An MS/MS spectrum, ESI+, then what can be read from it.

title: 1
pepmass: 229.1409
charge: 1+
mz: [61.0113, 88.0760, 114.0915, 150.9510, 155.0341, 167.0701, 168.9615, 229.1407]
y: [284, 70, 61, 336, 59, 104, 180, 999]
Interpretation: No confident match or formula. Elutes at 74 s.

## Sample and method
Species: Euphorbiaceae
Mass spectrometer: Q-Exactive Plus
Study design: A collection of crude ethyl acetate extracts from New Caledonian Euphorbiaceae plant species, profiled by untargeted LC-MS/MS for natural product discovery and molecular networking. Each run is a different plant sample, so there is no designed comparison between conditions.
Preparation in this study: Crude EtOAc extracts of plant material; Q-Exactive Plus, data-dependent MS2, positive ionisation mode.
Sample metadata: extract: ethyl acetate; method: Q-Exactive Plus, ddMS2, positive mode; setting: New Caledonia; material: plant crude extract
Data set: New Caledonian Euphorbiaceae part1
